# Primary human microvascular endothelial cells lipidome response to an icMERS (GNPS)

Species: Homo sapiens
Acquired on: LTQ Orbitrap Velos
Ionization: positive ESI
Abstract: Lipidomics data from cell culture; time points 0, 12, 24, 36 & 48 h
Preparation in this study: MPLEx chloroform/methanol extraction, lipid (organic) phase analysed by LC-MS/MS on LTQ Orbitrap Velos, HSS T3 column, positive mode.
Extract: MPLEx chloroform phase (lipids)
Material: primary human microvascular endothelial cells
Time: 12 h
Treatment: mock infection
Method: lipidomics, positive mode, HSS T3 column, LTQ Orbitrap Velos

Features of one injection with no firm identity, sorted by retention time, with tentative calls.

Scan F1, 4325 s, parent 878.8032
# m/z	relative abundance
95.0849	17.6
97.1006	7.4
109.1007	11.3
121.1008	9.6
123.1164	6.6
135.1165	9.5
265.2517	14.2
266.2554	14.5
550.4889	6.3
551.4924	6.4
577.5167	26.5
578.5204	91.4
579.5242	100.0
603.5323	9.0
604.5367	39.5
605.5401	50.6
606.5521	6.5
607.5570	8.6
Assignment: Fragments with one fitting formula: 135.1165 C10H15+, 121.1008 C9H13+, 109.1007 C8H13+, 97.1006 C7H13+, 95.0849 C7H11+. Formula: undetermined. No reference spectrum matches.

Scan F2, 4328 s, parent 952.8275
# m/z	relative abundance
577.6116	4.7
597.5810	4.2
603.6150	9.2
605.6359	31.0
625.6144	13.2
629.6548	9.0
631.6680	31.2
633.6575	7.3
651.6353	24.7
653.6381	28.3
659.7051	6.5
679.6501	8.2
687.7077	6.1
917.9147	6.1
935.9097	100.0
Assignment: Peaks explained: 659.7051 C46H91O+, 629.6548 C44H85O+, 597.5810 C38H77O4+. Ion formula probably C61H110NO6+.

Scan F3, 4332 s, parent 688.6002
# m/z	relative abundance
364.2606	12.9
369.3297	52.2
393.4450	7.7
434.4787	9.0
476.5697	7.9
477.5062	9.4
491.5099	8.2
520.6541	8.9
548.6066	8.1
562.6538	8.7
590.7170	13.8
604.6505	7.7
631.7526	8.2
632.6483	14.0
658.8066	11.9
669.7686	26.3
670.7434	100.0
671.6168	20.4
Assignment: Ion formula probably C47H78NO2+.

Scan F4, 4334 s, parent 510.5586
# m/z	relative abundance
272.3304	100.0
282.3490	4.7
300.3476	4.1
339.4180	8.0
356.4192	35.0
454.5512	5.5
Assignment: Composition C34H72NO+; not identified further. A better scan would help confirm this. Much of the strong signal is not assigned to this ion.

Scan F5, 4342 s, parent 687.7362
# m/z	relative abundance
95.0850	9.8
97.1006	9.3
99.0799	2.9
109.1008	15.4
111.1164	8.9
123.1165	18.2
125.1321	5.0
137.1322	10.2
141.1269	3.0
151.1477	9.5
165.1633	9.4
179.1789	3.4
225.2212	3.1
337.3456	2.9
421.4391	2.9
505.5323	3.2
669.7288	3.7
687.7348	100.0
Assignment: Precursor loses H2O to 669.7288. Formula candidates: C48H95O+ (96% of fragment height). Top candidate: [M+H]+ of C48H94O. Assuming C48H95O+: peaks explained: 137.1322 C10H17+, 123.1165 C9H15+, 109.1008 C8H13+, 95.0850 C7H11+. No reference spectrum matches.

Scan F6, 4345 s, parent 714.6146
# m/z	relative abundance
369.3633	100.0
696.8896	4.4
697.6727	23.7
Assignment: Ion formula probably C49H80NO2+. A better scan would help confirm this.

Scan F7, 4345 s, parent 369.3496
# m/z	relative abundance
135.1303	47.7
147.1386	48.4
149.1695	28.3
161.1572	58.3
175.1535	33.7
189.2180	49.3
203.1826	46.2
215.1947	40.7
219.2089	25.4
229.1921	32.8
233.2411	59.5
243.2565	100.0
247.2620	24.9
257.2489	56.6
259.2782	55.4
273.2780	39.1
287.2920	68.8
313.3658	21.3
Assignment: Composition C27H45+; not identified further. A better scan would help confirm this. Much of the strong signal is not assigned to this ion.

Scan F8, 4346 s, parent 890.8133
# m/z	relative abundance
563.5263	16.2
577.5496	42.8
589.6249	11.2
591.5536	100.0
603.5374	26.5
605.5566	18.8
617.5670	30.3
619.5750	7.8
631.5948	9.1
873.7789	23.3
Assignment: Ion formula probably C56H108NO6+. A better scan would help confirm this.

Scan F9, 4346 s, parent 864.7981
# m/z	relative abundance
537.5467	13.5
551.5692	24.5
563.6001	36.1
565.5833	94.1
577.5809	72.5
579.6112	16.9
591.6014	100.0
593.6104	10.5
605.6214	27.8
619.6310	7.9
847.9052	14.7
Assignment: Composition C54H106NO6+; not identified further. A better scan would help confirm this.

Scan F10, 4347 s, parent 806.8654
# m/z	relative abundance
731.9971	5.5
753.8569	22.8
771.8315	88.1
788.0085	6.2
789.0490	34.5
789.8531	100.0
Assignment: Precursor loses H2O + NH3 to 771.8315. Ion formula probably C54H112NO2+.

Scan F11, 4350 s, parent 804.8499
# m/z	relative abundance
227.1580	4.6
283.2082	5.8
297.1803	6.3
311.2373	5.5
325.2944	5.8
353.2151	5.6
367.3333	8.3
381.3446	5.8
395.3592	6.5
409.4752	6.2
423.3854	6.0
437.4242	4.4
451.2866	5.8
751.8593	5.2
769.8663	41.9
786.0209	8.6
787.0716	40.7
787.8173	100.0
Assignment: Ion formula probably C54H110NO2+. A better scan would help confirm this.

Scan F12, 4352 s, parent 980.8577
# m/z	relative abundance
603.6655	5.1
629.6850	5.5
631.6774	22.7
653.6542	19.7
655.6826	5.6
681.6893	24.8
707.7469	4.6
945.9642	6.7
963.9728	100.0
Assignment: Assigned ions: 681.6893 C48H89O+, 653.6542 C46H85O+. Ion formula probably C63H114NO6+. Much of the strong signal is not assigned to this ion.

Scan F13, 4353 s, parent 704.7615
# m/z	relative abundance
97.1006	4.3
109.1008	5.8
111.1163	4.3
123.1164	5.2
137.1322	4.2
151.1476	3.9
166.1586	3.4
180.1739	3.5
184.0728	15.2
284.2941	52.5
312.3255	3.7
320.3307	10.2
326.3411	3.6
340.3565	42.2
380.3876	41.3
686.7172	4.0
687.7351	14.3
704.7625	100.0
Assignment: Precursor loses NH3 to 687.7351. Formula candidates: C48H98NO+ (90% of fragment height). Assuming C48H98NO+: peaks explained: 687.7351 C48H95O+, 380.3876 C25H50NO+, 340.3565 C22H46NO+, 320.3307 C22H42N+, 284.2941 C18H38NO+, 109.1008 C8H13+. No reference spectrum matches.

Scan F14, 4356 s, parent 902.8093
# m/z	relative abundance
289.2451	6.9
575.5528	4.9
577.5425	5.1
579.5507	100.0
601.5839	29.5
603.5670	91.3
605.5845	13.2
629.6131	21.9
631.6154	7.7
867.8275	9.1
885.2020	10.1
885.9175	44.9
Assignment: Composition C57H108NO6+; not identified further. A better scan would help confirm this.

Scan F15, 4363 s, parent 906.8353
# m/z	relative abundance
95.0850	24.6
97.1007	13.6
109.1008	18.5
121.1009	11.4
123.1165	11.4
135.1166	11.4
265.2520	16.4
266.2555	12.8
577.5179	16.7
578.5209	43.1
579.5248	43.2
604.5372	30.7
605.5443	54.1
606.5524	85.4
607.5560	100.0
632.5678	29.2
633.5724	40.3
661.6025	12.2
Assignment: Fragments with one fitting formula: 135.1166 C10H15+, 123.1165 C9H15+, 109.1008 C8H13+, 97.1007 C7H13+, 95.0850 C7H11+. Formula: undetermined. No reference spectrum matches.
